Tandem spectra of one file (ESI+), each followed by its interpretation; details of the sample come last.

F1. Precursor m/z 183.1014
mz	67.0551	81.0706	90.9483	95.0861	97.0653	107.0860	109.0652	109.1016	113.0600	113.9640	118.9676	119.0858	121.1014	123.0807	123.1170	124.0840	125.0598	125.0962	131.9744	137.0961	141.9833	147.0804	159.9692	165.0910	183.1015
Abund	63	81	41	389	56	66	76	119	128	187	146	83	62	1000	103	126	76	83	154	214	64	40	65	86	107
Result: Ion C10H15O3+, likely [M+H]+ of C10H14O3; structure open. RT 13.2 min.
Assigned peaks: 67.0551: C5H7+; 81.0706: C6H9+; 95.0861: C7H11+ loss of C3H4O3; 97.0653: C6H9O+ loss of C4H6O2; 107.0860: C8H11+ loss of C2H4O3; 109.0652: C7H9O+ loss of C3H6O2; 109.1016: C8H13+ loss of C2H2O3; 113.0600: C6H9O2+ loss of C4H6O; 119.0858: C9H11+ loss of CH2O2 + H2O; 125.0598: C7H9O2+ loss of C3H6O; 125.0962: C8H13O+ loss of C2H2O2; 137.0961: C9H13O+ loss of CH2O2; 147.0804: C10H11O+ loss of 2 H2O; 165.0910: C10H13O2+ loss of H2O; 183.1015: C10H15O3+ precursor

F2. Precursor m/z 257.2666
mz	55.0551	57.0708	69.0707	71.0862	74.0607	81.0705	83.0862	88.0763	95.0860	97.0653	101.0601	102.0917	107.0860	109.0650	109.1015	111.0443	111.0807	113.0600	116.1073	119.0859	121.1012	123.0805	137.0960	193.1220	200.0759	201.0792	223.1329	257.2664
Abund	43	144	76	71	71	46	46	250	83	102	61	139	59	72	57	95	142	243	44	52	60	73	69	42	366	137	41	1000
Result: Low-mass fragments fit 57.0708 C4H9+, 55.0551 C4H7+. RT 13.2 min.

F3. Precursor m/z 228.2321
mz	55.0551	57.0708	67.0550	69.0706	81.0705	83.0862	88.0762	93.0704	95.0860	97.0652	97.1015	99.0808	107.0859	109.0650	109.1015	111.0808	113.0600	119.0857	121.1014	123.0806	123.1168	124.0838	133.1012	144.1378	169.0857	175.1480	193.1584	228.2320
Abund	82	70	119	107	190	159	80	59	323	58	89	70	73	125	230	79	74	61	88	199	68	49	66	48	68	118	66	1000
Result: Best ion formula, uncertain: C14H30NO+. This scan alone may not settle the call. RT 13.1 min.
Assigned peaks: 55.0551: C4H7+; 57.0708: C4H9+; 67.0550: C5H7+; 69.0706: C5H9+; 81.0705: C6H9+; 83.0862: C6H11+; 88.0762: C4H10NO+; 93.0704: C7H9+; 95.0860: C7H11+; 97.0652: C6H9O+; 97.1015: C7H13+; 99.0808: C6H11O+; 107.0859: C8H11+; 109.1015: C8H13+; 111.0808: C7H11O+; 123.1168: C9H15+; 228.2320: C14H30NO+ precursor

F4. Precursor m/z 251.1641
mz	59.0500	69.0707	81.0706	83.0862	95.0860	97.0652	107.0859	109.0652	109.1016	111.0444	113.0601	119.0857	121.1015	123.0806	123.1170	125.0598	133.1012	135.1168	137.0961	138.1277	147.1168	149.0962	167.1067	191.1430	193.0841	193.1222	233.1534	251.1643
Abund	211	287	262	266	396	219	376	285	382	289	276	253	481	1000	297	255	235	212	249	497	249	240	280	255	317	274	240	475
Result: Ion C15H23O3+, likely [M+H]+ of C15H22O3; structure open. RT 13.2 min.
Assigned peaks: 59.0500: C3H7O+; 69.0707: C5H9+; 81.0706: C6H9+; 83.0862: C6H11+; 95.0860: C7H11+; 97.0652: C6H9O+; 107.0859: C8H11+; 109.0652: C7H9O+; 109.1016: C8H13+; 111.0444: C6H7O2+; 113.0601: C6H9O2+; 119.0857: C9H11+; 123.1170: C9H15+; 125.0598: C7H9O2+; 135.1168: C10H15+; 137.0961: C9H13O+; 147.1168: C11H15+; 149.0962: C10H13O+; 167.1067: C10H15O2+ loss of C5H8O; 251.1643: C15H23O3+ precursor

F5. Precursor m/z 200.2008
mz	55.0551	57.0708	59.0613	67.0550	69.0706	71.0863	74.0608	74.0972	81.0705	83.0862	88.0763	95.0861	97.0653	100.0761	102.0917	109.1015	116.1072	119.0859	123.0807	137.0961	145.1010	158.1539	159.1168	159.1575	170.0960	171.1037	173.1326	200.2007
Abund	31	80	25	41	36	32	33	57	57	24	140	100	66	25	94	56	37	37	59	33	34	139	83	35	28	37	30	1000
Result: Ion C12H26NO+, likely [M+H]+ of C12H25NO; structure open. RT 13.1 min.
Assigned peaks: 55.0551: C4H7+; 57.0708: C4H9+; 67.0550: C5H7+; 69.0706: C5H9+; 71.0863: C5H11+; 74.0608: C3H8NO+; 74.0972: C4H12N+; 81.0705: C6H9+; 83.0862: C6H11+; 88.0763: C4H10NO+; 95.0861: C7H11+; 97.0653: C6H9O+; 100.0761: C5H10NO+; 102.0917: C5H12NO+ loss of C7H14; 109.1015: C8H13+ loss of C4H13NO; 116.1072: C6H14NO+ loss of C6H12; 200.2007: C12H26NO+ precursor

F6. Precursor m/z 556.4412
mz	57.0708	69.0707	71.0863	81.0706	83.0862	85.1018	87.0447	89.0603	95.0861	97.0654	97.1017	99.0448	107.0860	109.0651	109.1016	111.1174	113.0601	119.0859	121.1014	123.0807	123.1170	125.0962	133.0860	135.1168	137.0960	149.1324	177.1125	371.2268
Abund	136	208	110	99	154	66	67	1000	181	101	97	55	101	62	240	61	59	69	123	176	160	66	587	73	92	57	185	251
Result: Best ion formula, uncertain: C28H62NO9+. This scan alone may not settle the call. RT 13.2 min.
Possible structures for C28H58O9 [M+NH4]+ (probability): Octaethylene glycol monododecyl ether, CCCCCCCCCCCCOCCOCCOCCOCCOCCOCCOCCOCCO: 0.27; none of these: 0.73
Assigned peaks: 57.0708: C4H9+; 69.0707: C5H9+; 71.0863: C5H11+; 81.0706: C6H9+; 83.0862: C6H11+; 85.1018: C6H13+; 87.0447: C4H7O2+; 89.0603: C4H9O2+; 95.0861: C7H11+; 97.0654: C6H9O+; 97.1017: C7H13+; 99.0448: C5H7O2+; 107.0860: C8H11+; 109.0651: C7H9O+; 109.1016: C8H13+; 111.1174: C8H15+; 113.0601: C6H9O2+; 119.0859: C9H11+; 123.1170: C9H15+; 125.0962: C8H13O+; 135.1168: C10H15+; 137.0960: C9H13O+; 149.1324: C11H17+; 177.1125: C8H17O4+

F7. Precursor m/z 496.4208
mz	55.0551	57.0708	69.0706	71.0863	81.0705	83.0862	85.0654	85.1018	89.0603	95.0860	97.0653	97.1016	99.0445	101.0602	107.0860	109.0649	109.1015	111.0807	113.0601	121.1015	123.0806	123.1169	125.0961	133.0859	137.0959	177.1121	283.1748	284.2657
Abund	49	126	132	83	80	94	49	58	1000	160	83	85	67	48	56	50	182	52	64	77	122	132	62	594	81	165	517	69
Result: Best ion formula, uncertain: C26H58NO7+. RT 13.1 min.
Possible structures for C26H54O7 [M+NH4]+ (probability): 3,6,9,12,15,18-Hexaoxadotriacontan-1-ol, CCCCCCCCCCCCCCOCCOCCOCCOCCOCCOCCO: 0.41; none of these: 0.59
Assigned peaks: 55.0551: C4H7+; 57.0708: C4H9+; 69.0706: C5H9+; 71.0863: C5H11+; 81.0705: C6H9+; 83.0862: C6H11+; 85.0654: C5H9O+; 85.1018: C6H13+; 95.0860: C7H11+; 97.0653: C6H9O+; 97.1016: C7H13+; 99.0445: C5H7O2+; 101.0602: C5H9O2+; 107.0860: C8H11+; 109.0649: C7H9O+; 109.1015: C8H13+; 111.0807: C7H11O+; 113.0601: C6H9O2+; 123.1169: C9H15+; 125.0961: C8H13O+; 137.0959: C9H13O+

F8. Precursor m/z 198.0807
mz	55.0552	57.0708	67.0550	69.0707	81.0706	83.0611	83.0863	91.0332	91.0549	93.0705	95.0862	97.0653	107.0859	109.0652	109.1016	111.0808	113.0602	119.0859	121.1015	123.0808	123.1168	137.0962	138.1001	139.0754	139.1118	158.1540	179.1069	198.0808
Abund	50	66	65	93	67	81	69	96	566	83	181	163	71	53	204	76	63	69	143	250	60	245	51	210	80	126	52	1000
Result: Best ion formula, uncertain: C7H12N5S+. The call may need more than this one scan. RT 13.1 min.
Possible structures for C7H11N5S [M+H]+ (probability): 2-N-cyclopropyl-6-methylsulfanyl-1,3,5-triazine-2,4-diamine, CSc1nc(N)nc(NC2CC2)n1: 0.29; 6-methylsulfanyl-2-N-prop-2-enyl-1,3,5-triazine-2,4-diamine, C=CCNc1nc(N)nc(SC)n1: 0.04; none of these: 0.67
Assigned peaks: 55.0552: C4H7+; 57.0708: C4H9+; 83.0611: C4H7N2+; 91.0332: C2H7N2S+; 137.0962: C7H11N3+•; 198.0808: C7H12N5S+ precursor

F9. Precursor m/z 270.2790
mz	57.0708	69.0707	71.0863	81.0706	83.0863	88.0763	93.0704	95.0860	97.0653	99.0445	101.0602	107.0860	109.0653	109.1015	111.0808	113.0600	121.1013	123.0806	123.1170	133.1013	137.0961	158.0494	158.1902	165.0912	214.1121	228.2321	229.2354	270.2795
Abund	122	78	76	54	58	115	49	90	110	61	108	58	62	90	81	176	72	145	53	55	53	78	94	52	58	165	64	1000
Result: Ion C17H36NO+, likely [M+H]+ of C17H35NO; structure open. RT 13.2 min.

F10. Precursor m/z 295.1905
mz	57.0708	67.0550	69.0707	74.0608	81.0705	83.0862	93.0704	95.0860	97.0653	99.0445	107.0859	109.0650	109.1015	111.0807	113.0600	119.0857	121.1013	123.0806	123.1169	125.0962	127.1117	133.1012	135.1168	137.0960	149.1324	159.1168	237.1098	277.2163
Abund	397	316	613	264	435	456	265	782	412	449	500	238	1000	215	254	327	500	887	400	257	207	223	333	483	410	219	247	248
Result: Ion C17H27O4+, likely [M+H]+ of C17H26O4; structure open. RT 13.1 min.
Assigned peaks: 57.0708: C4H9+; 67.0550: C5H7+; 69.0707: C5H9+; 81.0705: C6H9+; 83.0862: C6H11+; 93.0704: C7H9+; 95.0860: C7H11+; 97.0653: C6H9O+; 99.0445: C5H7O2+; 107.0859: C8H11+; 109.0650: C7H9O+; 109.1015: C8H13+; 111.0807: C7H11O+; 113.0600: C6H9O2+; 119.0857: C9H11+; 123.1169: C9H15+; 125.0962: C8H13O+; 127.1117: C8H15O+; 135.1168: C10H15+; 137.0960: C9H13O+; 149.1324: C11H17+; 159.1168: C12H15+

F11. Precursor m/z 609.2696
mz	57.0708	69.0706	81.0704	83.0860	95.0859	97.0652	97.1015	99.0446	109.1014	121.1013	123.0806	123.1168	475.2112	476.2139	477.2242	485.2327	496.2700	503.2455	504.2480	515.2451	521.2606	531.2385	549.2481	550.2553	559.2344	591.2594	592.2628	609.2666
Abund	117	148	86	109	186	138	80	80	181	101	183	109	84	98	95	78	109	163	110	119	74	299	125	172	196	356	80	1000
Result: Neutral losses: H2O to 591.2594, C2H4O2 to 549.2481. Low-mass fragments fit 123.1168 C9H15+, 109.1014 C8H13+, 97.1015 C7H13+, 95.0859 C7H11+, 83.0860 C6H11+, 81.0704 C6H9+, 69.0706 C5H9+, 57.0708 C4H9+. RT 13.2 min.

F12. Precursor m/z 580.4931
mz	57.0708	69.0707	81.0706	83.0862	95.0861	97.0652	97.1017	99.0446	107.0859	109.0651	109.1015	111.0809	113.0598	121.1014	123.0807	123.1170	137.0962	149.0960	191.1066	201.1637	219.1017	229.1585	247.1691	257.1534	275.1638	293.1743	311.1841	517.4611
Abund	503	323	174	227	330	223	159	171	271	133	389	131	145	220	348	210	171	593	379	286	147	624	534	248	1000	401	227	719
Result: Ion C35H66NO5+, likely [M+NH4]+ of C35H62O5; structure open. RT 13.1 min.
Assigned peaks: 57.0708: C4H9+; 69.0707: C5H9+; 81.0706: C6H9+; 83.0862: C6H11+; 95.0861: C7H11+; 97.0652: C6H9O+; 97.1017: C7H13+; 99.0446: C5H7O2+; 107.0859: C8H11+; 109.0651: C7H9O+; 109.1015: C8H13+; 111.0809: C7H11O+; 113.0598: C6H9O2+; 123.1170: C9H15+; 137.0962: C9H13O+; 149.0960: C10H13O+; 219.1017: C13H15O3+

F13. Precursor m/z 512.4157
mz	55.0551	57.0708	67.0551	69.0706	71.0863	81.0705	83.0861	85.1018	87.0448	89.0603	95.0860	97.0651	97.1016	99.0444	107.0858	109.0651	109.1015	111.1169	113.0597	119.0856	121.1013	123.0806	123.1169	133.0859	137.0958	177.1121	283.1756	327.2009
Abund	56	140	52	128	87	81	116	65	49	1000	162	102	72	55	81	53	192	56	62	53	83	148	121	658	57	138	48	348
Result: Ion C26H58NO8+, likely [M+NH4]+ of C26H54O8; structure open. Class: Organooxygen compounds. This scan alone may not settle the call. RT 13.2 min.
Possible structures for C26H54O8 [M+NH4]+ (probability): Dodecylheptaglycol, CCCCCCCCCCCCOCCOCCOCCOCCOCCOCCOCCO: 0.38; CCCCCCCC(CCCC)OCCOCCOCCOCCOCCOCCOCCO: 0.04; CCCCCCCCCCCCC(O)COCCOCCOCCOCCOCCOCCO: 0.03; none of these: 0.55
Assigned peaks: 55.0551: C4H7+; 57.0708: C4H9+; 67.0551: C5H7+; 69.0706: C5H9+; 71.0863: C5H11+; 81.0705: C6H9+; 83.0861: C6H11+; 85.1018: C6H13+; 87.0448: C4H7O2+; 89.0603: C4H9O2+; 95.0860: C7H11+; 97.0651: C6H9O+; 97.1016: C7H13+; 99.0444: C5H7O2+; 107.0858: C8H11+; 109.0651: C7H9O+; 109.1015: C8H13+; 111.1169: C8H15+; 113.0597: C6H9O2+; 119.0856: C9H11+; 123.1169: C9H15+; 177.1121: C8H17O4+; 283.1756: C12H27O7+

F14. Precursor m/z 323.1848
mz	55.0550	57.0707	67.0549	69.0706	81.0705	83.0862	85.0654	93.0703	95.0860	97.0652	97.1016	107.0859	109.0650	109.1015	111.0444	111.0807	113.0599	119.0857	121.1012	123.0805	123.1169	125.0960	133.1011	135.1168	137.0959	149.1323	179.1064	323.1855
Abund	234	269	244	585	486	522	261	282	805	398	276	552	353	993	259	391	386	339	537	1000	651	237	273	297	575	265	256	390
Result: Low-mass fragments fit 135.1168 C10H15+, 123.1169 C9H15+, 119.0857 C9H11+, 109.1015 C8H13+, 107.0859 C8H11+, 97.1016 C7H13+, 95.0860 C7H11+, 93.0703 C7H9+, 83.0862 C6H11+, 81.0705 C6H9+, 69.0706 C5H9+, 67.0549 C5H7+, 57.0707 C4H9+, 55.0550 C4H7+. Formula candidates: C18H27O5+ (score 0.18, explains 95%); C16H28NaO5+ (score 0.11, explains 95%). RT 13.2 min.

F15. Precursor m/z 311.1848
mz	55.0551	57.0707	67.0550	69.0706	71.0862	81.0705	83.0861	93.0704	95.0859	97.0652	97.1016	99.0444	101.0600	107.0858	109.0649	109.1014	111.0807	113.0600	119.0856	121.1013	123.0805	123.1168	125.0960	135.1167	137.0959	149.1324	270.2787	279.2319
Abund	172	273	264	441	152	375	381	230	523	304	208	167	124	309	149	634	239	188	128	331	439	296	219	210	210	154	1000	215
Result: Neutral losses: C6H10O5 to 149.1324. Low-mass fragments fit 123.1168 C9H15+, 119.0856 C9H11+, 109.1014 C8H13+, 107.0858 C8H11+, 97.1016 C7H13+, 95.0859 C7H11+, 93.0704 C7H9+, 83.0861 C6H11+, 81.0705 C6H9+, 71.0862 C5H11+, 69.0706 C5H9+, 67.0550 C5H7+, 57.0707 C4H9+, 55.0551 C4H7+. RT 13.2 min.

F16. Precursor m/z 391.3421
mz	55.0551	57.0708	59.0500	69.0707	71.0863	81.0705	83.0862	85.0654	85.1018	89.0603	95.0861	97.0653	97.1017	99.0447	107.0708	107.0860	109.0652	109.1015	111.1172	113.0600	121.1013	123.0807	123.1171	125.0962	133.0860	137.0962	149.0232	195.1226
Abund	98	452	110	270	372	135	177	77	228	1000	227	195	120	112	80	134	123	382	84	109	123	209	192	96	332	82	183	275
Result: Ion C22H47O5+, likely [M+H]+ of C22H46O5; structure open. RT 13.1 min.
Possible structures for C22H46O5 [M+H]+ (probability): 2-[2-[2-(2-tetradecoxyethoxy)ethoxy]ethoxy]ethanol, CCCCCCCCCCCCCCOCCOCCOCCOCCO: 0.21; none of these: 0.79
Assigned peaks: 55.0551: C4H7+; 57.0708: C4H9+; 59.0500: C3H7O+; 69.0707: C5H9+; 71.0863: C5H11+; 81.0705: C6H9+; 83.0862: C6H11+; 85.0654: C5H9O+; 85.1018: C6H13+; 95.0861: C7H11+; 97.0653: C6H9O+; 97.1017: C7H13+; 99.0447: C5H7O2+; 107.0708: C4H11O3+; 107.0860: C8H11+; 109.0652: C7H9O+; 109.1015: C8H13+; 111.1172: C8H15+; 113.0600: C6H9O2+; 123.1171: C9H15+; 125.0962: C8H13O+; 137.0962: C9H13O+

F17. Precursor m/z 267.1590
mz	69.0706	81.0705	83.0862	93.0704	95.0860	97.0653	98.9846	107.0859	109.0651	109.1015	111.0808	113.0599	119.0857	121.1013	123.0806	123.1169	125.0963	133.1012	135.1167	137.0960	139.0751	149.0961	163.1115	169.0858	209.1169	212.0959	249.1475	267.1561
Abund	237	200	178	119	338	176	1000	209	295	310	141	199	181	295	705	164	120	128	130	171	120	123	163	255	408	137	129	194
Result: Ion formula C15H23O4+; adduct and structure open. RT 13.1 min.
Assigned peaks: 69.0706: C5H9+; 81.0705: C6H9+; 83.0862: C6H11+; 93.0704: C7H9+; 95.0860: C7H11+; 97.0653: C6H9O+; 107.0859: C8H11+; 109.0651: C7H9O+; 109.1015: C8H13+; 111.0808: C7H11O+; 113.0599: C6H9O2+; 119.0857: C9H11+; 123.1169: C9H15+; 125.0963: C8H13O+; 135.1167: C10H15+; 137.0960: C9H13O+; 149.0961: C10H13O+

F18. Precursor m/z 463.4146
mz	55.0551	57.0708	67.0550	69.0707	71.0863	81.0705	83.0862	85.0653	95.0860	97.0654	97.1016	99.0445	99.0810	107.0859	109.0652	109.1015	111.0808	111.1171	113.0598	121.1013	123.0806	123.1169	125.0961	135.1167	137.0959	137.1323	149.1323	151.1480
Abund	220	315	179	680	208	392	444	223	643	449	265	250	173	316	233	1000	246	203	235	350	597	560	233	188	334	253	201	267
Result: Best ion formula, uncertain: C30H55O3+. RT 13.2 min.
Assigned peaks: 55.0551: C4H7+; 57.0708: C4H9+; 67.0550: C5H7+; 69.0707: C5H9+; 71.0863: C5H11+; 81.0705: C6H9+; 83.0862: C6H11+; 85.0653: C5H9O+; 95.0860: C7H11+; 97.0654: C6H9O+; 97.1016: C7H13+; 99.0445: C5H7O2+; 99.0810: C6H11O+; 107.0859: C8H11+; 109.0652: C7H9O+; 109.1015: C8H13+; 111.0808: C7H11O+; 111.1171: C8H15+; 113.0598: C6H9O2+; 123.1169: C9H15+; 125.0961: C8H13O+; 135.1167: C10H15+; 137.1323: C10H17+; 151.1480: C11H19+

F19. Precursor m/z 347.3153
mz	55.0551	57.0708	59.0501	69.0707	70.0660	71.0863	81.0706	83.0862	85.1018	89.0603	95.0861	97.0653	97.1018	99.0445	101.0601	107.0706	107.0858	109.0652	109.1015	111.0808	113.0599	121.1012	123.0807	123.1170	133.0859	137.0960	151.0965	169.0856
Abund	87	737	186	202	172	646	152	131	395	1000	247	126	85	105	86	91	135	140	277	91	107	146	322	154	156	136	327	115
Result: Low-mass fragments fit 123.1170 C9H15+, 109.1015 C8H13+, 107.0858 C8H11+, 107.0706 C4H11O3+, 97.1018 C7H13+, 95.0861 C7H11+, 89.0603 C4H9O2+, 85.1018 C6H13+, 83.0862 C6H11+, 81.0706 C6H9+, 71.0863 C5H11+, 70.0660 C4H8N+, 69.0707 C5H9+, 59.0501 C3H7O+, 57.0708 C4H9+, 55.0551 C4H7+. Possible markers: 89.0603 (polyethylene glycol unit), 70.0660 (proline immonium). RT 13.2 min.

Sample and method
Source given for the study: environmental samples
Extract: PPL solid-phase extraction
Material: algae extract 45% in marine DOM
Method: laboratory 12
Study: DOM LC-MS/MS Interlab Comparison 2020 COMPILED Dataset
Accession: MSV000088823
